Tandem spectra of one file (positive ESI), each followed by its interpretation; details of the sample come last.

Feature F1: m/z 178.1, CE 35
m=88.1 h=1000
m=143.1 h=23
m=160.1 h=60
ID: Tentative composition C6H12NO3S+. A better scan would help confirm this. RT = 445 s

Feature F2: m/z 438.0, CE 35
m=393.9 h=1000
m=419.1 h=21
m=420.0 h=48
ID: Likely inorganic or metal-containing ion. A better scan would help confirm this. RT = 466 s

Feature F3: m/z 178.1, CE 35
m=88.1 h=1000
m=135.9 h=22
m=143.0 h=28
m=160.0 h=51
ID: Ion formula C6H12NO3S+; adduct and structure open. A better scan would help confirm this. RT = 447 s

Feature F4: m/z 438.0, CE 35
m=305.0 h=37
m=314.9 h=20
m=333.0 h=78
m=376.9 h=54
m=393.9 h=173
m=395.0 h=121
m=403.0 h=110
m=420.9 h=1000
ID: Likely inorganic or metal-containing ion. RT = 458 s

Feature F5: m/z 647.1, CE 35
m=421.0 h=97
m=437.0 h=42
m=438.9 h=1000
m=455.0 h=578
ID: Likely inorganic or metal-containing ion. A better scan would help confirm this. RT = 461 s

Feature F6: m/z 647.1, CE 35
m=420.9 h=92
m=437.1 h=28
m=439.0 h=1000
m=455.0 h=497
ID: Likely inorganic or metal-containing ion. RT = 459 s

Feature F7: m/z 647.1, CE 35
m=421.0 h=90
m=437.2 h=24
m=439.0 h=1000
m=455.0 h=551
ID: Likely inorganic or metal-containing ion. A better scan would help confirm this. RT = 467 s

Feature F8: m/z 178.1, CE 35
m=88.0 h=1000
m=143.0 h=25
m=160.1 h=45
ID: Tentative composition C6H12NO3S+. A better scan would help confirm this. RT = 458 s

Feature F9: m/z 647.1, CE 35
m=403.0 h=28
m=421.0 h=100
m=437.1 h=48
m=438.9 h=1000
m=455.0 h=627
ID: Likely inorganic or metal-containing ion. A better scan would help confirm this. RT = 469 s

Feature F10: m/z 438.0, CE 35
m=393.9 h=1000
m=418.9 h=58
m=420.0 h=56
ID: Likely inorganic or metal-containing ion. A better scan would help confirm this. RT = 464 s

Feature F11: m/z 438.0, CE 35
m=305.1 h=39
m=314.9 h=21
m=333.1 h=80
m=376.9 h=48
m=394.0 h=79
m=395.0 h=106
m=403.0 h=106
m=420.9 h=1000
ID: Likely inorganic or metal-containing ion. A better scan would help confirm this. RT = 459 s

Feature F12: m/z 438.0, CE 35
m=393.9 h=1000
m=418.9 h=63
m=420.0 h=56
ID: Likely inorganic or metal-containing ion. RT = 458 s

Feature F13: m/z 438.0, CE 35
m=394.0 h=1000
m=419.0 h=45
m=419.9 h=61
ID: Likely inorganic or metal-containing ion. RT = 459 s

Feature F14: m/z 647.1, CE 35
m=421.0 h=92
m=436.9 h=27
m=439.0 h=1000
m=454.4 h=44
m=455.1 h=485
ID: Likely inorganic or metal-containing ion. A better scan would help confirm this. RT = 462 s

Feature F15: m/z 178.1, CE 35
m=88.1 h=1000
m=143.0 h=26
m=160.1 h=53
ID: Tentative composition C6H12NO3S+. A better scan would help confirm this. RT = 454 s

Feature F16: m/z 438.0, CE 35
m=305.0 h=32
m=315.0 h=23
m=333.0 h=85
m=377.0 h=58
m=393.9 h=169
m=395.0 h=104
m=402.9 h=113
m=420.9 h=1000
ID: Likely inorganic or metal-containing ion. RT = 460 s

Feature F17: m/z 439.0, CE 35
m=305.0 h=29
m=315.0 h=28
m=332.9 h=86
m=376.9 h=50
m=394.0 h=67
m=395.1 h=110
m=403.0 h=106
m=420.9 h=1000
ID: Likely inorganic or metal-containing ion. A better scan would help confirm this. RT = 462 s

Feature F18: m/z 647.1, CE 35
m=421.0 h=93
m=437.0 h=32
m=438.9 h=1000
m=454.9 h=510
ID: Likely inorganic or metal-containing ion. RT = 466 s

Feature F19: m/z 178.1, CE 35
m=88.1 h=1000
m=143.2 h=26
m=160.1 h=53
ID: Tentative composition C6H12NO3S+. A better scan would help confirm this. The spectrum may be mixed. RT = 456 s

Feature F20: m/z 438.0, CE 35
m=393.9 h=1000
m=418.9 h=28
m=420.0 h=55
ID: Likely inorganic or metal-containing ion. RT = 462 s

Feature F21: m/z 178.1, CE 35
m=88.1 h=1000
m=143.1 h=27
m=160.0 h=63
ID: Ion formula C6H12NO3S+; adduct and structure open. Class: Carboxylic acids and derivatives. A better scan would help confirm this. RT = 449 s

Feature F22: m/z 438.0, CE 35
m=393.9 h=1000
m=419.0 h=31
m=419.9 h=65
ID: Likely inorganic or metal-containing ion. A better scan would help confirm this. RT = 469 s

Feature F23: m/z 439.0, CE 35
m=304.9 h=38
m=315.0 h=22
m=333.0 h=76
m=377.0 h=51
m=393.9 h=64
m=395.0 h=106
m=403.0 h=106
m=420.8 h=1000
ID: Likely inorganic or metal-containing ion. A better scan would help confirm this. RT = 464 s

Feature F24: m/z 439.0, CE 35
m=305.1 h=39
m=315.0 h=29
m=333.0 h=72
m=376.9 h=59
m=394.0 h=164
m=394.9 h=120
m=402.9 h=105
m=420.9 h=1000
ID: Likely inorganic or metal-containing ion. A better scan would help confirm this. RT = 465 s

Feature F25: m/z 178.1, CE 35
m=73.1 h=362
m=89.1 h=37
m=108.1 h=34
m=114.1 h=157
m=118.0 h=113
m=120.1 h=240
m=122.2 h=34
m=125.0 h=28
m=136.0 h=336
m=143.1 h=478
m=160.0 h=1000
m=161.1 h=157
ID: Ion formula C6H12NO3S+; adduct and structure open. A better scan would help confirm this. RT = 452 s

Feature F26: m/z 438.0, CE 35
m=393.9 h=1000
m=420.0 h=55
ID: Likely inorganic or metal-containing ion. A better scan would help confirm this. RT = 467 s

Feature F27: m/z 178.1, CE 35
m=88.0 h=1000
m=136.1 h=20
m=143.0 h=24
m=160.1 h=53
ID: Ion formula C6H12NO3S+; adduct and structure open. A better scan would help confirm this. RT = 451 s

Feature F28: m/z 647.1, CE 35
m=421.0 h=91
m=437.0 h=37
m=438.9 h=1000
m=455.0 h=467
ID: Likely inorganic or metal-containing ion. A better scan would help confirm this. RT = 464 s

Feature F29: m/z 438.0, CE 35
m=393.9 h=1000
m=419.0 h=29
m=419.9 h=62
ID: Likely inorganic or metal-containing ion. RT = 461 s

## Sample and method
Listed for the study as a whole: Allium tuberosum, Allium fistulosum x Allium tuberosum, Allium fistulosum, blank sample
MS platform: LTQ-FT (Thermo Fisher Scientific)
This injection: cultivar: Nakamidori; organism: Allium fistulosum x Allium tuberosum; tissue: leaf
Project: Comaparaive metabolite analysis of three Allium species
